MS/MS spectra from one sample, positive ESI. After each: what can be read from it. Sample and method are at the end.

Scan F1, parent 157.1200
55.0548,11 [C4H7+] 67.0548,10 [C5H7+ (loss of C4H10O2)] 68.9976,4 69.0704,54 [C5H9+ (loss of C4H8O2)] 70.9423,5 78.9975,5 79.0548,6 [C6H7+ (loss of C3H10O2)] 81.0702,27 [C6H9+ (loss of C3H8O2)] 83.0495,10 [C5H7O+ (loss of C4H10O)] 83.0861,6 [C6H11+ (loss of C3H6O2)] 93.0703,30 [C7H9+ (loss of C2H8O2)] 95.0856,19 [C7H11+ (loss of C2H6O2)] 97.0650,29 [C6H9O+ (loss of C3H8O)] 97.1014,24 [C7H13+ (loss of C2H4O2)] 99.0808,5 [C6H11O+ (loss of C3H6O)] 102.0916,20 106.9920,19 111.0805,23 [C7H11O+ (loss of C2H6O)] 111.1170,15 [C8H15+ (loss of CH2O2)] 111.9684,100 115.9643,17 121.1010,23 [C9H13+ (loss of 2 H2O)] 125.0027,5 129.9789,6 139.0752,22 139.1114,40 [C9H15O+ (loss of H2O)] 139.9635,6 157.1227,16 [C9H17O2+ precursor]
Assignment: Composition C9H17O2+; not identified further. Confidence 0.92. Eluted at 5.6 min.

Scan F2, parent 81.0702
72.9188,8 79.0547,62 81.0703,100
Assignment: Composition C6H9+; not identified further. Eluted at 5.8 min.

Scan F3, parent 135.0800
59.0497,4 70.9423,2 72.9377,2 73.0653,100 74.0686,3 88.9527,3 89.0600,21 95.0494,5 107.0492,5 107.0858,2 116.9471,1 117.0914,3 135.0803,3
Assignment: Composition C9H11O+; not identified further. Eluted at 5.8 min.

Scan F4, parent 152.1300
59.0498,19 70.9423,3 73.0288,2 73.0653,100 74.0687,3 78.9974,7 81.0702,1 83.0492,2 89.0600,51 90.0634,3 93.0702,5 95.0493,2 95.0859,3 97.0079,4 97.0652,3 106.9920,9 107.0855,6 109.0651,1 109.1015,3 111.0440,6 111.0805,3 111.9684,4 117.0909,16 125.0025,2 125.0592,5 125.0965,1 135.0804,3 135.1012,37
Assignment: By mass alone: 107.0855 C8H11+. Eluted at 5.7 min.

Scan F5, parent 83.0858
51.0770,8 53.4219,11 55.0548,100 [C4H7+ (loss of C2H4)] 74.2373,12 81.5364,10
Assignment: Composition C6H11+; not identified further. A better scan would help confirm this. Confidence 0.96. Eluted at 5.7 min.

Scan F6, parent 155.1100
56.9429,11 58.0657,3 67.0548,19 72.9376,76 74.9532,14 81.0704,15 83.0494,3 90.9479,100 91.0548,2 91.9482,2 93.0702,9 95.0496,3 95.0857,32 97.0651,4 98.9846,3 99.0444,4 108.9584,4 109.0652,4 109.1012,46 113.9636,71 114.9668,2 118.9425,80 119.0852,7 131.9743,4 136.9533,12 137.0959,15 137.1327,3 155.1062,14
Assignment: No confident match or formula. Eluted at 5.6 min.

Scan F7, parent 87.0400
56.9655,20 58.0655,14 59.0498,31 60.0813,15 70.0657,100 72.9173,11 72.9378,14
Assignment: No confident match or formula. Eluted at 5.7 min.

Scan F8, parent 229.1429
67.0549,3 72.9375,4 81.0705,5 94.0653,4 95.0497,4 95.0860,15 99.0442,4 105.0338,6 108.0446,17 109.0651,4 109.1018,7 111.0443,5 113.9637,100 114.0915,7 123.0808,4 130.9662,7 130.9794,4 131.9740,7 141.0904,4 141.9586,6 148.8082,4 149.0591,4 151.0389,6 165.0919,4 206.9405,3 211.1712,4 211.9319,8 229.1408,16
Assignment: Tentative composition C12H21O4+. This ion alone may not settle the call. Some main peaks are unassigned, so the spectrum may be mixed. Eluted at 5.7 min.

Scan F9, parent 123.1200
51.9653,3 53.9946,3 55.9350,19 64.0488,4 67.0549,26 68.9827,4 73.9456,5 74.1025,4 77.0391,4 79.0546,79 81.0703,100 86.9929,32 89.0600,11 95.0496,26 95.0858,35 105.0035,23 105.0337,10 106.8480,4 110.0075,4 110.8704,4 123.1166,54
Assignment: No confident match or formula. Eluted at 5.8 min.

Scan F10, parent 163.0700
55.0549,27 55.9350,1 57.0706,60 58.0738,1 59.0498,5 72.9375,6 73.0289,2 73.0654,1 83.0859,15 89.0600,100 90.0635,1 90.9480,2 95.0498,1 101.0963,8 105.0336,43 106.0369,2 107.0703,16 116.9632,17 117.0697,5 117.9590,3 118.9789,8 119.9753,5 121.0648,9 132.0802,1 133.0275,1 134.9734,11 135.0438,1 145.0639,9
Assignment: By mass alone: 107.0703 C4H11O3+, 89.0600 C4H9O2+. Eluted at 5.6 min.

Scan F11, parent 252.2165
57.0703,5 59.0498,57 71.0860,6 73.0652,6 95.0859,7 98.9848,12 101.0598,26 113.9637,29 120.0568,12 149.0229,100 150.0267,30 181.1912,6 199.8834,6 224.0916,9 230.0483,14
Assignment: Tentative composition C12H30NO4+. The call may need more than this one scan. Some main peaks are unassigned, so the spectrum may be mixed. Eluted at 5.7 min.

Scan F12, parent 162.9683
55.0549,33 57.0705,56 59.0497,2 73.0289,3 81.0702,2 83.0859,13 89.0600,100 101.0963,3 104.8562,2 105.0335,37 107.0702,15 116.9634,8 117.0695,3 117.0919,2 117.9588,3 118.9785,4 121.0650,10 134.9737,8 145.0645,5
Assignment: No confident match or formula. Eluted at 5.8 min.

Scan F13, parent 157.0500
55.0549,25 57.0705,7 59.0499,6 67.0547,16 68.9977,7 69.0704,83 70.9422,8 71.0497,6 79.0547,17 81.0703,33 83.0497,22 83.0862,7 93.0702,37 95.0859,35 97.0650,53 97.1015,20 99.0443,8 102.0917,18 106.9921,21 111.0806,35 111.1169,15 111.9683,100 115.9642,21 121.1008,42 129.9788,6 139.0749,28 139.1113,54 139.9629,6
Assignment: Tentative composition C7H9O4+. This ion alone may not settle the call. Some main peaks are unassigned, so the spectrum may be mixed. Eluted at 5.7 min.

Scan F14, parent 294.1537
50.8978,1 105.0183,3 111.0082,2 115.0392,15 [C5H7O3+] 117.8366,2 129.0181,16 [C5H5O4+] 133.0497,7 [C5H9O4+] 139.0023,2 157.0491,100 [C7H9O4+] 158.0529,6 172.9418,1 178.2221,1 199.9619,1 243.2982,2 253.9420,2
Assignment: Likely Triethyl citrate, CCOC(=O)CC(O)(CC(=O)OCC)C(=O)OCC (C12H20O7, [M+NH4]+). Class: Carboxylic acids and derivatives. Confidence 0.88. Eluted at 5.7 min.
Chance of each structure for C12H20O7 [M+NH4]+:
  Triethyl citrate, CCOC(=O)CC(O)(CC(=O)OCC)C(=O)OCC, p=0.88
  something else, p=0.12

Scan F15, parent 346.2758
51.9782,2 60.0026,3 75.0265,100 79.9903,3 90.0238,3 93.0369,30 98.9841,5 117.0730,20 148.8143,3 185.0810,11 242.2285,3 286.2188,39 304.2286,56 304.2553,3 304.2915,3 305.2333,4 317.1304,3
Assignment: Candidate ion formulas, none certain: C19H40NO2S+ 0.12. Neutral losses: C3H6 to 304.2286. Eluted at 5.8 min.

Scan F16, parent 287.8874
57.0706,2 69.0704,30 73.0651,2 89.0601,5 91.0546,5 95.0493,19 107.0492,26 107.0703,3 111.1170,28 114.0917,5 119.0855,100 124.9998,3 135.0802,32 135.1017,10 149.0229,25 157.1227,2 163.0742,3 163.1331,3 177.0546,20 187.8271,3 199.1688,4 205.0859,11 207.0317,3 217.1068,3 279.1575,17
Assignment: By mass alone: 69.0704 C5H9+. Eluted at 5.7 min.

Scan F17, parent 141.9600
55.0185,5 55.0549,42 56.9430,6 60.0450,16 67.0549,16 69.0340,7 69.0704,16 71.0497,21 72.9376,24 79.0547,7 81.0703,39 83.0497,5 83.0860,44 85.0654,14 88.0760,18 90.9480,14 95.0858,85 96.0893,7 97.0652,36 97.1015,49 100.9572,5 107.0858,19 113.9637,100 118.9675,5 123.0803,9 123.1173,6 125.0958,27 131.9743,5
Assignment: No confident match or formula. Eluted at 5.8 min.

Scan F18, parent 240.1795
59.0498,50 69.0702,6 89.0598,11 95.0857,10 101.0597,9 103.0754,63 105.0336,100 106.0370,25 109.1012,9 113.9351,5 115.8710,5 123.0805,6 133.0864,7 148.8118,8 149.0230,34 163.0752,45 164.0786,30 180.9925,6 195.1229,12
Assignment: Composition C10H26NO5+; not identified further. Eluted at 5.7 min.

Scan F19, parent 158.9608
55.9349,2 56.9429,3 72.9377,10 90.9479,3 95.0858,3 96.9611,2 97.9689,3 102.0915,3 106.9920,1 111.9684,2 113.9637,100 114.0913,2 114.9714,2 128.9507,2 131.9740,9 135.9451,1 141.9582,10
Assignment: Reads as inorganic or metal-containing ion. Confidence 0.80. Eluted at 5.7 min.

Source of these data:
Listed for the study as a whole: Bacteria, Fungi
Mass spectrometer: Q Exactive Plus
Preparation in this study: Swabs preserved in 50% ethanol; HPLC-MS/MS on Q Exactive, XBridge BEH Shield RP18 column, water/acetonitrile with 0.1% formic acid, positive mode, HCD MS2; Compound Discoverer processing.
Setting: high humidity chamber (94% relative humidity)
Material: building material coupon swab
Data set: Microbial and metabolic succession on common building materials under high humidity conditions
Tags: metabolomics, built environment
